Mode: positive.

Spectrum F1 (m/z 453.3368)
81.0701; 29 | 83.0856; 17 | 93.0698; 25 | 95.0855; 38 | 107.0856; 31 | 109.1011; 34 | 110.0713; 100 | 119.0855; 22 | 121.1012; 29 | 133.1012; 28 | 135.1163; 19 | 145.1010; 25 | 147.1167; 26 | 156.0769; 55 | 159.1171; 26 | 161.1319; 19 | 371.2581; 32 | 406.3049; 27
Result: Fragments with one fitting formula: 161.1319 C12H17+, 159.1171 C12H15+, 147.1167 C11H15+, 145.1010 C11H13+, 135.1163 C10H15+, 133.1012 C10H13+, 121.1012 C9H13+, 119.0855 C9H11+, 109.1011 C8H13+, 107.0856 C8H11+, 95.0855 C7H11+, 93.0698 C7H9+, 83.0856 C6H11+, 81.0701 C6H9+. Formula: undetermined. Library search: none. RT 3.6 min.

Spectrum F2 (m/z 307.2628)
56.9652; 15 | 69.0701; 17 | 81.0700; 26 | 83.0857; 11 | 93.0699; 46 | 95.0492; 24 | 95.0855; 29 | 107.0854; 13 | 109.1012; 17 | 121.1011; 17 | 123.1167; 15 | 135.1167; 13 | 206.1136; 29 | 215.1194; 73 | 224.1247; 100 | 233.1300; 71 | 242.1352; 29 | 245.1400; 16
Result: Ion formula probably C20H35O2+. Some main peaks are unassigned, so the spectrum may be mixed. RT 3.9 min.

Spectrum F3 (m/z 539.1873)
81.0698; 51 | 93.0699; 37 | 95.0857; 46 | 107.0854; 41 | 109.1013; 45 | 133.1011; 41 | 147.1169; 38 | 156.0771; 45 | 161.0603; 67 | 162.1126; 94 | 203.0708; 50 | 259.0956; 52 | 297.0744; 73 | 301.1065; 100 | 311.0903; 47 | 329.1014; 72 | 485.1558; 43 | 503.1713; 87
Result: Neutral losses: 3 H2O to 485.1558. Fragments with one fitting formula: 162.1126 C7H16NO3+, 147.1169 C11H15+, 133.1011 C10H13+, 109.1013 C8H13+, 107.0854 C8H11+, 95.0857 C7H11+, 93.0699 C7H9+, 81.0698 C6H9+. Formula: undetermined. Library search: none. RT 3.9 min.

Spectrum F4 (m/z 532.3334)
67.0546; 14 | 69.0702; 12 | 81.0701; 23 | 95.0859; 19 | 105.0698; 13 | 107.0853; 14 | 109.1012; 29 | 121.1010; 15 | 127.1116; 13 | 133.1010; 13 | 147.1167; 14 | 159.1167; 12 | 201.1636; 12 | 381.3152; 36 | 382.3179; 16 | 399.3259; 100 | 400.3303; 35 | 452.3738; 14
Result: Fragments with one fitting formula: 159.1167 C12H15+, 147.1167 C11H15+, 133.1010 C10H13+, 121.1010 C9H13+, 109.1012 C8H13+, 107.0853 C8H11+, 105.0698 C8H9+, 95.0859 C7H11+, 81.0701 C6H9+, 69.0702 C5H9+, 67.0546 C5H7+. Formula: undetermined. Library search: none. RT 4.4 min.

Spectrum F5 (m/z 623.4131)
95.0854; 50 C7H11+ | 109.1014; 42 C8H13+ | 119.0854; 36 C9H11+ | 121.1013; 47 C9H13+ | 133.1010; 37 C10H13+ | 145.1014; 35 C11H13+ | 147.1168; 34 C11H15+ | 159.1170; 39 C12H15+ | 161.1325; 37 C12H17+ | 168.1019; 38 | 173.1327; 48 C13H17+ | 175.1483; 40 C13H19+ | 189.1640; 43 C14H21+ | 397.3114; 69 C27H41O2+ | 437.3407; 59 | 455.3512; 54 C30H47O3+ | 473.3621; 100 C30H49O4+ | 474.3657; 37
Result: C35H59O9+; most likely C35H58O9 as [M+H]+. No structure assigned. Class: Prenol lipids. RT 4.0 min.

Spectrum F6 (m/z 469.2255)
81.0700; 14 C6H9+ | 95.0856; 16 C7H11+ | 97.0648; 97 C6H9O+ | 107.0855; 15 C8H11+ | 109.0648; 22 C7H9O+ | 123.0804; 16 C8H11O+ | 145.1012; 13 C11H13+ | 147.1168; 14 C11H15+ | 157.1011; 14 C12H13+ | 159.1169; 17 C12H15+ | 177.1274; 15 C12H17O+ | 235.1692; 28 C15H23O2+ | 335.2367; 26 | 353.2476; 52 | 354.2510; 17 | 371.2582; 100 C24H35O3+ (H2O4S lost) | 372.2616; 30 | 429.2613; 21
Result: C24H37O7S+; most likely C24H36O7S as [M+H]+. No structure assigned. Class: Steroids and steroid derivatives. RT 4.0 min.

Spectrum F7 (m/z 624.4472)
73.0287; 33 C3H5O2+ | 95.0855; 53 C7H11+ | 109.1011; 34 C8H13+ | 119.0854; 34 C9H11+ | 149.1327; 51 C11H17+ | 159.1172; 43 C12H15+ | 161.1328; 35 C12H17+ | 175.1483; 51 C13H19+ | 177.1641; 59 C13H21+ | 187.1481; 41 C14H19+ | 189.1640; 43 C14H21+ | 201.1631; 43 C15H21+ | 207.1754; 46 C14H23O+ | 215.1792; 37 C16H23+ | 421.3448; 61 | 439.3560; 100 | 440.3588; 35 | 457.3659; 47 C30H49O3+
Result: C35H62NO8+; most likely C35H58O8 as [M+NH4]+. No structure assigned. Class: Prenol lipids. RT 4.4 min.
Chance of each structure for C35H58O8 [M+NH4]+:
CC1(C)CC2C3=CCC4C5(C)CCC(O)C(C)(CO)C5CCC4(C)C3(C)CCC2(C)C(OC2OCC(O)C(O)C2O)C1O (0.13)
CC1(C)CC2C3=CCC4C5(C)CCC(O)C(C)(CO)C5CCC4(C)C3(C)CCC2(C)C(O)C1OC1OCC(O)C(O)C1O (0.05)
none of these (0.82)

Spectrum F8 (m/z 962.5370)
135.1166; 3 | 161.1327; 4 | 175.1480; 4 C13H19+ | 189.1636; 3 | 195.1379; 4 | 201.1636; 3 | 215.1799; 4 C16H23+ | 243.2110; 4 | 321.2581; 3 | 339.2683; 8 C24H35O+ | 357.2789; 100 C24H37O2+ | 358.2823; 22 | 375.2896; 11 C24H39O3+ | 392.3158; 26 C24H42NO3+ | 393.3194; 6
Result: Likely CC(CCC(=O)O)C1CCC2C3CCC4CC(OS(=O)(=O)O)CCC4(C)C3CC(O)C12C or a close isomer (C24H40O7S, [2M+NH4]+). Another ion of the same compound would help confirm this. RT 4.2 min.

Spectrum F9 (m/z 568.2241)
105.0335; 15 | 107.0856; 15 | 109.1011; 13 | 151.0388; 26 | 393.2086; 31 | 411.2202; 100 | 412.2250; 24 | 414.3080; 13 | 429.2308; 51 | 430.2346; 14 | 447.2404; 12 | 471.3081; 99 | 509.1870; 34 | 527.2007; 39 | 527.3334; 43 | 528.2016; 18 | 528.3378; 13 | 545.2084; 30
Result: Fragments with one fitting formula: 109.1011 C8H13+, 107.0856 C8H11+. Formula: undetermined. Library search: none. RT 3.8 min.

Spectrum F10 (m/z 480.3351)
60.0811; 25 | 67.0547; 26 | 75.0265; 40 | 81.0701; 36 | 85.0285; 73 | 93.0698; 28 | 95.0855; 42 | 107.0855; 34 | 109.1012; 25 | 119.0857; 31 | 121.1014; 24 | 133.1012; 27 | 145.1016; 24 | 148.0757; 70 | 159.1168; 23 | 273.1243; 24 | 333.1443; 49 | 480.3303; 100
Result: Fragments with one fitting formula: 159.1168 C12H15+, 145.1016 C11H13+, 133.1012 C10H13+, 121.1014 C9H13+, 119.0857 C9H11+, 109.1012 C8H13+, 107.0855 C8H11+, 95.0855 C7H11+, 93.0698 C7H9+, 85.0285 C4H5O2+, 81.0701 C6H9+, 67.0547 C5H7+, 60.0811 C3H10N+. Formula: undetermined. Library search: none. RT 3.9 min.

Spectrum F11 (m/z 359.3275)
60.0812; 12 C3H10N+ | 67.0546; 6 C5H7+ | 69.0702; 6 C5H9+ | 72.0811; 42 C4H10N+ | 81.0701; 10 C6H9+ | 83.0856; 7 C6H11+ | 85.0285; 100 C4H5O2+ | 95.0855; 15 C7H11+ | 107.0855; 7 C8H11+ | 109.1012; 8 C8H13+ | 121.1012; 6 C9H13+ | 145.0495; 10 | 202.1436; 10 C10H20NO3+ | 324.2893; 77 C20H38NO2+ (H2O + NH3 lost) | 325.2929; 21 | 341.3164; 76 C20H41N2O2+ (H2O lost) | 342.3224; 19 | 359.3268; 57 C20H43N2O3+ precursor
Result: Ion formula probably C20H43N2O3+. RT 4.0 min.
Chance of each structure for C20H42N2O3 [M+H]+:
NCCCCNC(=O)CCCCCCCCC(O)CCCCCCO (in silico) (0.06)
NCCCCNC(=O)CCCCCCCC(O)CCCCCCCO (in silico) (0.05)
none of these (0.89)

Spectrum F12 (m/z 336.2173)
60.0812; 8 C3H10N+ | 81.0700; 7 C6H9+ | 85.0285; 100 C4H5O2+ | 91.0543; 5 C7H7+ | 93.0698; 6 C7H9+ | 95.0855; 5 C7H11+ | 105.0699; 8 C8H9+ | 107.0855; 6 C8H11+ | 109.1011; 4 C8H13+ | 119.0855; 6 C9H11+ | 121.1012; 5 C9H13+ | 133.1012; 5 C10H13+ | 147.1167; 24 C11H15+ | 157.0495; 6 C7H9O4+ | 165.0911; 4 C10H13O2+ | 175.1117; 7 C12H15O+ | 277.1427; 9 C16H21O4+ (C3H9N lost) | 336.2163; 37 C19H30NO4+ precursor
Result: Ion formula probably C19H30NO4+. RT 3.4 min.

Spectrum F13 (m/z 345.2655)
67.0546; 42 C5H7+ | 69.0703; 31 C5H9+ | 71.0494; 24 C4H7O+ | 79.0543; 24 C6H7+ | 81.0701; 63 C6H9+ | 93.0699; 48 C7H9+ | 95.0855; 76 C7H11+ | 97.1012; 25 C7H13+ | 107.0854; 50 C8H11+ | 109.1011; 48 C8H13+ | 121.1011; 73 C9H13+ | 125.0962; 25 C8H13O+ | 135.1166; 58 C10H15+ | 139.1119; 24 C9H15O+ | 147.1168; 33 C11H15+ | 240.2319; 30 | 241.2354; 100 | 277.2158; 42 C18H29O2+ (CH8O3 lost)
Result: C19H37O5+; most likely C19H36O5 as [M+H]+. No structure assigned. Class: Fatty Acyls. RT 4.2 min.

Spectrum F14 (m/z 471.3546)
81.0700; 48 C6H9+ | 95.0855; 100 C7H11+ | 107.0855; 74 C8H11+ | 109.1011; 66 C8H13+ | 119.0854; 69 C9H11+ | 121.1011; 63 C9H13+ | 133.1011; 55 C10H13+ | 135.1167; 43 C10H15+ | 145.1011; 58 C11H13+ | 147.1168; 56 C11H15+ | 159.1169; 76 C12H15+ | 161.1324; 75 C12H17+ | 173.1324; 69 C13H17+ | 175.1480; 74 C13H19+ | 187.1481; 48 C14H19+ | 201.1637; 62 C15H21+ | 205.1586; 46 C14H21O+ | 219.1742; 48 C15H23O+
Result: Ion formula probably C24H47N4O5+. The call may need more than this one scan. RT 4.4 min.
Chance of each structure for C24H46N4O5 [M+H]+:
NCCCCCCNC(=O)CCCCC(=O)NCCCCCCNC(=O)CCCCC(=O)O (0.38)
none of these (0.62)

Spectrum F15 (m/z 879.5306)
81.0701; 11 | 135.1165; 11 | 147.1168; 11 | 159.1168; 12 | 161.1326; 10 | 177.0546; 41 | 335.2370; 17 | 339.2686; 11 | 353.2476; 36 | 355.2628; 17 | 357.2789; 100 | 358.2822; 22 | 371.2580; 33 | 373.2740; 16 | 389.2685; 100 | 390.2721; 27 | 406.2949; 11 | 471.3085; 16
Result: Fragments with one fitting formula: 161.1326 C12H17+, 159.1168 C12H15+, 147.1168 C11H15+, 135.1165 C10H15+, 81.0701 C6H9+. Formula: undetermined. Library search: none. RT 4.3 min.

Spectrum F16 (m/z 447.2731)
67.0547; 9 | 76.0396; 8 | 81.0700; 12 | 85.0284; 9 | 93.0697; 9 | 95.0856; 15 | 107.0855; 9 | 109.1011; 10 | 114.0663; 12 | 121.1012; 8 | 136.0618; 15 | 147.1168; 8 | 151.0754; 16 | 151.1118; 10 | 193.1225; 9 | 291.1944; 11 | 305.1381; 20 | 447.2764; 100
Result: Fragments with one fitting formula: 151.1118 C10H15O+, 147.1168 C11H15+, 121.1012 C9H13+, 109.1011 C8H13+, 107.0855 C8H11+, 95.0856 C7H11+, 93.0697 C7H9+, 85.0284 C4H5O2+, 81.0700 C6H9+, 76.0396 C2H6NO2+, 67.0547 C5H7+. Formula: undetermined. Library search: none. RT 3.5 min.

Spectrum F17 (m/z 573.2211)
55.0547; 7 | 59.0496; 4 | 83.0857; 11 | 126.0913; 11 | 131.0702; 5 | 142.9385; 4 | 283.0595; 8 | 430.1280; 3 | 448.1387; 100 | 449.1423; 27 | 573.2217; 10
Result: Fragments with one fitting formula: 126.0913 C7H12NO+, 83.0857 C6H11+, 55.0547 C4H7+. Formula candidates: C30H34N2NaO8+ 0.10. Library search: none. RT 4.3 min.

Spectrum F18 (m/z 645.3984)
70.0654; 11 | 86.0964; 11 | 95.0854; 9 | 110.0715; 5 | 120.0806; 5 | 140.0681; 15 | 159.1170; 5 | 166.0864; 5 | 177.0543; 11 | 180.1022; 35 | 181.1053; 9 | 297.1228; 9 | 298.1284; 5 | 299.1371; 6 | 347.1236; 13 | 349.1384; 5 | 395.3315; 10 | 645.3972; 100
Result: Fragments with one fitting formula: 159.1170 C12H15+, 120.0806 C8H10N+, 95.0854 C7H11+, 86.0964 C5H12N+, 70.0654 C4H8N+. Formula: undetermined. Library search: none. RT 3.8 min.

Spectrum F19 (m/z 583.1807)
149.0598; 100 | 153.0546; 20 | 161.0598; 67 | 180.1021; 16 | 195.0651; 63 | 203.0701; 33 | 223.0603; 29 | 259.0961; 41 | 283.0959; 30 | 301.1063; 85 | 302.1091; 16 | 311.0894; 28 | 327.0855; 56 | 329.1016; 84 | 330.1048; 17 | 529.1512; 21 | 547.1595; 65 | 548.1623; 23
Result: Neutral losses: 2 H2O to 547.1595, 3 H2O to 529.1512. Formula: undetermined. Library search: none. RT 3.4 min.

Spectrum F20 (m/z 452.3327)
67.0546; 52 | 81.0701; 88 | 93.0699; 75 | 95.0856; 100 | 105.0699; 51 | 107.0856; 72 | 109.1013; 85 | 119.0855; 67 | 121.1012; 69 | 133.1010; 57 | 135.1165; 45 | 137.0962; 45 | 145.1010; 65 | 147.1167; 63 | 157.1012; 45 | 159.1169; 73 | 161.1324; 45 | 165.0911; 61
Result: Fragments with one fitting formula: 161.1324 C12H17+, 159.1169 C12H15+, 157.1012 C12H13+, 147.1167 C11H15+, 145.1010 C11H13+, 137.0962 C9H13O+, 135.1165 C10H15+, 133.1010 C10H13+, 121.1012 C9H13+, 119.0855 C9H11+, 109.1013 C8H13+, 107.0856 C8H11+, 105.0699 C8H9+, 95.0856 C7H11+, 93.0699 C7H9+, 81.0701 C6H9+, 67.0546 C5H7+. Formula: undetermined. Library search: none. RT 4.0 min.

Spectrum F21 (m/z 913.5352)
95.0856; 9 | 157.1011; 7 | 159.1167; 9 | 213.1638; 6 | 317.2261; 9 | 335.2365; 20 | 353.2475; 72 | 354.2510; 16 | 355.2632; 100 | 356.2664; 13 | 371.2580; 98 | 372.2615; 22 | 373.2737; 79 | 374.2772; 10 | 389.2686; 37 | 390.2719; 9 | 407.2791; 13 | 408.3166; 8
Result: Fragments with one fitting formula: 159.1167 C12H15+, 157.1011 C12H13+, 95.0856 C7H11+. Formula: undetermined. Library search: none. RT 3.6 min.

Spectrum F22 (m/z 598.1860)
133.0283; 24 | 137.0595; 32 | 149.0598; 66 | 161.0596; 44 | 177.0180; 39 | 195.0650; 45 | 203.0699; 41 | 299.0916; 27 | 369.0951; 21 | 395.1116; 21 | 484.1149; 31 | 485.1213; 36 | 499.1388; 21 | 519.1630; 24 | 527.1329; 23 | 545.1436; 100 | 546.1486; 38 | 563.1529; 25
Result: Formula: undetermined. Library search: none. RT 3.6 min.

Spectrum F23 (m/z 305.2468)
69.0702; 6 C5H9+ | 81.0701; 12 C6H9+ | 83.0856; 5 C6H11+ | 93.0700; 5 C7H9+ | 95.0492; 24 C6H7O+ | 95.0855; 8 C7H11+ | 107.0855; 6 C8H11+ | 109.0648; 100 C7H9O+ | 109.1012; 6 C8H13+ | 110.0681; 7 | 121.1013; 5 C9H13+ | 123.1166; 6 C9H15+ | 135.1167; 5 C10H15+ | 165.0909; 4 | 180.1019; 36 | 181.1056; 5 | 209.1899; 4 C14H25O+ (C6H8O lost) | 305.2463; 17 C20H33O2+ precursor
Result: Ion formula probably C20H33O2+. RT 3.7 min.

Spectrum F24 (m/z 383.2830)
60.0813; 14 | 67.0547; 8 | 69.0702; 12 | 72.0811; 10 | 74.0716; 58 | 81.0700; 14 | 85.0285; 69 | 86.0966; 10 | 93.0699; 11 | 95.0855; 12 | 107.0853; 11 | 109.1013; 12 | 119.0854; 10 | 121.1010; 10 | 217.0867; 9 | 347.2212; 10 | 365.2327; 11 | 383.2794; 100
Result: Fragments with one fitting formula: 121.1010 C9H13+, 119.0854 C9H11+, 109.1013 C8H13+, 107.0853 C8H11+, 95.0855 C7H11+, 93.0699 C7H9+, 86.0966 C5H12N+, 85.0285 C4H5O2+, 81.0700 C6H9+, 74.0716 C2H8N3+, 72.0811 C4H10N+, 69.0702 C5H9+, 67.0547 C5H7+, 60.0813 C3H10N+. Formula: undetermined. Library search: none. RT 3.4 min.

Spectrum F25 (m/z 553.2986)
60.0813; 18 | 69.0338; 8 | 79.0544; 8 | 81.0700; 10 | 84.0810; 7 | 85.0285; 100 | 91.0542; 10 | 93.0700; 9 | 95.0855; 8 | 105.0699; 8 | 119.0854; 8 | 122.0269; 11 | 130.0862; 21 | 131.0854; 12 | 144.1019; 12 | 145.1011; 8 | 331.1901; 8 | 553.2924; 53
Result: Fragments with one fitting formula: 145.1011 C11H13+, 144.1019 C7H14NO2+, 131.0854 C10H11+, 130.0862 C6H12NO2+, 119.0854 C9H11+, 105.0699 C8H9+, 95.0855 C7H11+, 93.0700 C7H9+, 91.0542 C7H7+, 85.0285 C4H5O2+, 84.0810 C5H10N+, 81.0700 C6H9+, 79.0544 C6H7+, 69.0338 C4H5O+, 60.0813 C3H10N+. Formula: undetermined. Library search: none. RT 4.1 min.

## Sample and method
Organism: Mus musculus
MS platform: Q Exactive
Preparation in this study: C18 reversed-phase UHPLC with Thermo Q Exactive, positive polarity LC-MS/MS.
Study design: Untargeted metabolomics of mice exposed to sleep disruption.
Strain: C57BL/6N
Treatment: sleep disruption (group not specified)
Method: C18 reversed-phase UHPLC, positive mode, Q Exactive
Dataset: ONR MouseStudy
MassIVE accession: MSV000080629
